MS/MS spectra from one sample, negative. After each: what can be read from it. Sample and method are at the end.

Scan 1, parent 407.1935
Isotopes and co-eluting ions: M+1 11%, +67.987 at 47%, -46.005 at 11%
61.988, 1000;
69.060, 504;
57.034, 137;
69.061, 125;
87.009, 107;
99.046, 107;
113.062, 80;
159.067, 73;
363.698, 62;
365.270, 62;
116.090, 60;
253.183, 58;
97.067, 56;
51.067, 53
Fragments with one fitting formula: 87.009 C3H3O3-, 57.034 C3H5O-. Formula: undetermined. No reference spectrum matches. Retention time: 645 s. Energy setting: 30.

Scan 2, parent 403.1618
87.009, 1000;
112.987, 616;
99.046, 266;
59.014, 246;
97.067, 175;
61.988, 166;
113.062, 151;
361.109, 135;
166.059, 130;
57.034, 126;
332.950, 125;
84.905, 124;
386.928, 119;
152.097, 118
Fragments with one fitting formula: 87.009 C3H3O3-, 59.014 C2H3O2-, 57.034 C3H5O-. Formula: undetermined. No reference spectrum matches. The spectrum may be mixed. Retention time: 747 s. Energy setting: 30.

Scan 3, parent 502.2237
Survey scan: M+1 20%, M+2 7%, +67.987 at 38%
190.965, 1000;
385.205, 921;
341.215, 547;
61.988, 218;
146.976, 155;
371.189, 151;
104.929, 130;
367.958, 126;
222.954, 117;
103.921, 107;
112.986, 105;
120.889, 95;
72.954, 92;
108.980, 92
Tentative formulas, best first: C22H36N3O8S- (62% of fragment height). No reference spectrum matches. Retention time: 717 s. Energy setting: 30.

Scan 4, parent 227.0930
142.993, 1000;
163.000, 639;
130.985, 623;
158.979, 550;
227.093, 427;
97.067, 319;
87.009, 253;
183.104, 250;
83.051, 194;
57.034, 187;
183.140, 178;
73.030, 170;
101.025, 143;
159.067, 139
Best ion formula, uncertain: C11H15O5-. This ion alone may not settle the call. Much of the strong signal is not assigned to this ion. The spectrum may be mixed. Retention time: 850 s. Energy setting: 30.

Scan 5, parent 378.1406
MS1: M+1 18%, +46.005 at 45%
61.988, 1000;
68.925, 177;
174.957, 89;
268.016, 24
Tentative formulas, best first: C15H24NO10- (45% of fragment height). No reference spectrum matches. Retention time: 635 s. Energy setting: 30.

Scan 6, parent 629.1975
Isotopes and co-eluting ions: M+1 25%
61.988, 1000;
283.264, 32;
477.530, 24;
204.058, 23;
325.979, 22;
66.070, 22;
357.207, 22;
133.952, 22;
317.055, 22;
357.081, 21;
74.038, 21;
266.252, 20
Tentative formulas, best first: C23H38N2O16P- (72% of fragment height). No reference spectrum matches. Retention time: 813 s. Energy setting: 30.

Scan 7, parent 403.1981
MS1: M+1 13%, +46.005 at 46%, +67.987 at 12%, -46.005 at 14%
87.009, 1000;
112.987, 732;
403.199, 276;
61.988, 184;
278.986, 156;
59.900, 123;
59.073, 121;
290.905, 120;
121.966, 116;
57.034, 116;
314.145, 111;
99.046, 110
Fragments with one fitting formula: 87.009 C3H3O3-, 57.034 C3H5O-. Formula: undetermined. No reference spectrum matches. Retention time: 781 s. Energy setting: 30.

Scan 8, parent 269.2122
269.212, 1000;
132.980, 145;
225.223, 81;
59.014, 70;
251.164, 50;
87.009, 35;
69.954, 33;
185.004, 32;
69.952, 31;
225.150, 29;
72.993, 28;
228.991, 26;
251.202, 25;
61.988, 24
Best ion formula, uncertain: C16H29O3-. The spectrum may be mixed. Retention time: 699 s. Energy setting: 30.

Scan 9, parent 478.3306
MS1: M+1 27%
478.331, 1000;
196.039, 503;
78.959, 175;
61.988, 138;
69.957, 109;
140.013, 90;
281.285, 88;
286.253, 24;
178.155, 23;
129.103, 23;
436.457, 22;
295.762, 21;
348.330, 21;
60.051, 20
Tentative formulas, best first: C24H49NO6P- (50% of fragment height). Assuming C24H49NO6P-: fragment formulas: 281.285 C19H37O-, 196.039 C5H11NO5P-, 140.013 C2H7NO4P-, 78.959 O3P-. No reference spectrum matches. Retention time: 699 s. Energy setting: 30.

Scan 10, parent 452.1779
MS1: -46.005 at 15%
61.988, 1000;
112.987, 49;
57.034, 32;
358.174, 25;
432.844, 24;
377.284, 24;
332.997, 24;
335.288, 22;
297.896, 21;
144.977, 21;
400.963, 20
Tentative formulas, best first: C18H30NO12- (48% of fragment height). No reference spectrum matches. Retention time: 816 s. Energy setting: 30.

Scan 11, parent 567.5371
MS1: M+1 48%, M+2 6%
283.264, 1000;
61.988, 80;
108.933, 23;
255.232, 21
Best ion formula, uncertain: C36H71O4-. (p = 0.84). Retention time: 813 s. Energy setting: 30.
Assigned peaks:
  m/z 283.264 C18H35O2-

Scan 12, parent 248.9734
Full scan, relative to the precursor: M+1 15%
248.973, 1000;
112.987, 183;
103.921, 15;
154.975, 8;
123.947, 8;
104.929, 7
Likely inorganic or metal-containing ion. (p = 0.65). Retention time: 705 s. Energy setting: 30.

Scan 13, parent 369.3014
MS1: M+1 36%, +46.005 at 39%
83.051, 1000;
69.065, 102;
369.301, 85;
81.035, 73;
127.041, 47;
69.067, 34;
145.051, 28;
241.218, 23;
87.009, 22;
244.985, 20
[M-H]- of C22H42O4; probably Di(2-ethylhexyl) adipate, CCCCC(CC)COC(=O)CCCCC(=O)OCC(CC)CCCC or a near isomer. (p = 0.70). Retention time: 781 s. Energy setting: 30.
Assigned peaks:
  m/z 81.035 C5H5O-
  m/z 83.051 C5H7O-
  m/z 127.041 C6H7O3-
  m/z 369.301 C22H41O4- precursor
Ranked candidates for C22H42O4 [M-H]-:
  Di(2-ethylhexyl) adipate, CCCCC(CC)COC(=O)CCCCC(=O)OCC(CC)CCCC 37%
  6-hexadecan-7-yloxy-6-oxohexanoic acid, CCCCCCCCCC(CCCCCC)OC(=O)CCCCC(=O)O 8%
  6-hexadecoxy-6-oxohexanoic acid, CCCCCCCCCCCCCCCCOC(=O)CCCCC(=O)O 4%
  6-hexadecan-2-yloxy-6-oxohexanoic acid, CCCCCCCCCCCCCCC(C)OC(=O)CCCCC(=O)O 3%
  6-(2-hexyldecoxy)-6-oxohexanoic acid, CCCCCCCCC(CCCCCC)COC(=O)CCCCC(=O)O 3%
  other 45%

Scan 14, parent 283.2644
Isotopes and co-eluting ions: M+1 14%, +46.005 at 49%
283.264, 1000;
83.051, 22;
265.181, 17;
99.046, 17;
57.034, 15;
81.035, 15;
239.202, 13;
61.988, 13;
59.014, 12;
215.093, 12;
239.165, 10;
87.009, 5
Composition C18H35O2-; not identified further. A better scan would help confirm this. (p = 0.98). Retention time: 808 s. Energy setting: 30.
Assigned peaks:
  m/z 57.034 C3H5O-
  m/z 59.014 C2H3O2-
  m/z 81.035 C5H5O-
  m/z 83.051 C5H7O-
  m/z 99.046 C5H7O2- (C13H28 lost)
  m/z 239.202 C15H27O2- (C3H8 lost)
  m/z 283.264 C18H35O2- precursor

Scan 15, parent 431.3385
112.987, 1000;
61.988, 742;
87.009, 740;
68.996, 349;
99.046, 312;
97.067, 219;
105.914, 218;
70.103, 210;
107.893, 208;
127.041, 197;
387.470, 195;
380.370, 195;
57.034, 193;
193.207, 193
Fragments with one fitting formula: 127.041 C6H7O3-, 87.009 C3H3O3-, 57.034 C3H5O-. Formula: undetermined. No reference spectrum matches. The spectrum may be mixed. Retention time: 866 s. Energy setting: 30.

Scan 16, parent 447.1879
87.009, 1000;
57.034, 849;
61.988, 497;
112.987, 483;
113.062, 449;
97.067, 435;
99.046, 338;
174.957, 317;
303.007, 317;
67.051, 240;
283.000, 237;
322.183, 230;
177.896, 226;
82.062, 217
Fragments with one fitting formula: 87.009 C3H3O3-, 57.034 C3H5O-. Formula: undetermined. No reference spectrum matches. The spectrum may be mixed. Retention time: 767 s. Energy setting: 30.

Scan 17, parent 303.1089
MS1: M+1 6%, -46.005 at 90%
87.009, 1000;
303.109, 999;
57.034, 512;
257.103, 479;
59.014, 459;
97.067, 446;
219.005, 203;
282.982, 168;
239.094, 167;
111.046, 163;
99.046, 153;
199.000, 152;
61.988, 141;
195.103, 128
Losses from the precursor: CH2O2 to 257.103, CH2O2 + H2O to 239.094. Tentative formulas, best first: C13H19O8- (42% of fragment height). Assuming C13H19O8-: fragments: 257.103 C12H17O6-, 239.094 C12H15O5-, 195.103 C11H15O3-, 111.046 C6H7O2-, 97.067 C6H9O-, 87.009 C3H3O3-, 59.014 C2H3O2-, 57.034 C3H5O-. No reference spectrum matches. Retention time: 727 s. Energy setting: 30.

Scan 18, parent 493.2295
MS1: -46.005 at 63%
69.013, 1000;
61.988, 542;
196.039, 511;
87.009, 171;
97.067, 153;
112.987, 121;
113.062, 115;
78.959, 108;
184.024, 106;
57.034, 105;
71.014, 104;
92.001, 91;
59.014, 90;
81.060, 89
Fragments with one fitting formula: 87.009 C3H3O3-, 71.014 C3H3O2-, 59.014 C2H3O2-, 57.034 C3H5O-. Formula: undetermined. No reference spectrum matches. Retention time: 797 s. Energy setting: 30.

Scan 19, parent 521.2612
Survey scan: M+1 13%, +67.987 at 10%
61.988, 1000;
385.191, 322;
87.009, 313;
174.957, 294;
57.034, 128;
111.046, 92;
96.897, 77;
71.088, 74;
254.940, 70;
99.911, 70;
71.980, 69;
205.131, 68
Fragments with one fitting formula: 87.009 C3H3O3-, 57.034 C3H5O-. Formula: undetermined. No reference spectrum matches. Retention time: 642 s. Energy setting: 30.

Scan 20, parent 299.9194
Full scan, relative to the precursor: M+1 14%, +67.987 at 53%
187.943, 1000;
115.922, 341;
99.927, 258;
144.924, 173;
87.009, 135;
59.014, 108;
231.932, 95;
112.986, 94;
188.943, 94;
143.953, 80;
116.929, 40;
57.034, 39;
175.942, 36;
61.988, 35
Fragments with one fitting formula: 87.009 C3H3O3-, 59.014 C2H3O2-. Formula: undetermined. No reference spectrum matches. Retention time: 658 s. Energy setting: 30.

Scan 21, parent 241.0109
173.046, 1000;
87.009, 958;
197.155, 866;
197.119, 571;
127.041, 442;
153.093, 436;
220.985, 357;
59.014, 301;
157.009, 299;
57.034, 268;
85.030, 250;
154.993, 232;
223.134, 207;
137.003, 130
Fragments with one fitting formula: 87.009 C3H3O3-, 85.030 C4H5O2-, 59.014 C2H3O2-, 57.034 C3H5O-. Formula: undetermined. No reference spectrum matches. The spectrum may be mixed. Retention time: 722 s. Energy setting: 30.

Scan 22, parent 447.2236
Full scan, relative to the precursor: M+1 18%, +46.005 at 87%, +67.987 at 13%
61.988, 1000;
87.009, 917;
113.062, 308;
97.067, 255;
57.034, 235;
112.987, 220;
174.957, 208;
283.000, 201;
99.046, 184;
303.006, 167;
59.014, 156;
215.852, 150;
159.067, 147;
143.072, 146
Fragments with one fitting formula: 143.072 C7H11O3-, 87.009 C3H3O3-, 59.014 C2H3O2-, 57.034 C3H5O-. Formula: undetermined. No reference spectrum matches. Retention time: 808 s. Energy setting: 30.

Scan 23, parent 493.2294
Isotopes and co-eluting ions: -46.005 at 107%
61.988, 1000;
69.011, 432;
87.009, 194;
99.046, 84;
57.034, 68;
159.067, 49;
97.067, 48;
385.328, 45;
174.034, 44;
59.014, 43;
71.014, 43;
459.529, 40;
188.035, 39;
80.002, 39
Best ion formula, uncertain: C22H37O12-. This ion alone may not settle the call. Much of the strong signal is not assigned to this ion. Retention time: 636 s. Energy setting: 30.

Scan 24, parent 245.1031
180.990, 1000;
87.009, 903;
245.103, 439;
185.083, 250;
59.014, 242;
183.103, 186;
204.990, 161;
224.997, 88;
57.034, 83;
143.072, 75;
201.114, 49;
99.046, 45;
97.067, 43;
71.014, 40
Composition C11H17O6-; not identified further. (p = 1.00) The spectrum may be mixed. Retention time: 875 s. Energy setting: 30.
Assigned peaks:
  m/z 57.034 C3H5O- (C8H12O5 lost)
  m/z 59.014 C2H3O2- (C9H14O4 lost)
  m/z 87.009 C3H3O3- (C8H14O3 lost)
  m/z 97.067 C6H9O- (C5H8O5 lost)
  m/z 183.103 C10H15O3- (CH2O3 lost)
  m/z 185.083 C9H13O4- (C2H4O2 lost)
  m/z 201.114 C10H17O4- (CO2 lost)
  m/z 245.103 C11H17O6- precursor

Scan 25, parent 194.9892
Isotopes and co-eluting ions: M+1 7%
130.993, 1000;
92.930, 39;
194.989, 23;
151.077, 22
Tentative formulas, best first: C5H8O4PS- (60% of fragment height). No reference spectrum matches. Retention time: 827 s. Energy setting: 30.

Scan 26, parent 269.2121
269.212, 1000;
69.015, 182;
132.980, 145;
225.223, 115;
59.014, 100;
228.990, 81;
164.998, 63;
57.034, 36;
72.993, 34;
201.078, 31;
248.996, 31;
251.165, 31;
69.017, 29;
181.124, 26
Best ion formula, uncertain: C16H29O3-. The spectrum may be mixed. Retention time: 797 s. Energy setting: 30.

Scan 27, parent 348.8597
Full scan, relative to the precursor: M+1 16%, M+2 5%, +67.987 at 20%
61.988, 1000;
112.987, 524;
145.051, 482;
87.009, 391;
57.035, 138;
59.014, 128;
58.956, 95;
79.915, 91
Fragments with one fitting formula: 87.009 C3H3O3-, 59.014 C2H3O2-, 57.035 C3H5O-. Formula: undetermined. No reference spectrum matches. Retention time: 833 s. Energy setting: 30.

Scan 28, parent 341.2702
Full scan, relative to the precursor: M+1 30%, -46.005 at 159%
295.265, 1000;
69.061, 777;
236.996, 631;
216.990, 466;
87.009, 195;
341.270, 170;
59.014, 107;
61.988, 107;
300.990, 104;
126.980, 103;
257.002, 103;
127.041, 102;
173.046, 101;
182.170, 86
Composition C20H37O4-; not identified further. Much of the strong signal is not assigned to this ion. Retention time: 764 s. Energy setting: 30.

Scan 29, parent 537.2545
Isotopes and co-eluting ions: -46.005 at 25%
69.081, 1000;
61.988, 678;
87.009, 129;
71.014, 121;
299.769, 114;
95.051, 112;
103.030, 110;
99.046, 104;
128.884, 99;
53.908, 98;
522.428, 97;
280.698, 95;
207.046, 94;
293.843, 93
Fragments with one fitting formula: 87.009 C3H3O3-, 71.014 C3H3O2-. Formula: undetermined. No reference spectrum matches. Retention time: 817 s. Energy setting: 30.

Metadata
Source: Homo sapiens
Mass spectrometer: Thermo Q Exactive Orbitrap
Run details: material: pancreatic cancer cells; extract: methanol/MTBE/water lipid extraction (upper MTBE phase); strain: MiaPaCa-2; chromatography: Reversed phase; Cadenza CD-C18 HPLC column (3.0 μm) 2.0 mm i.d. x 150 mm length (Imtakt, CD025)
Title: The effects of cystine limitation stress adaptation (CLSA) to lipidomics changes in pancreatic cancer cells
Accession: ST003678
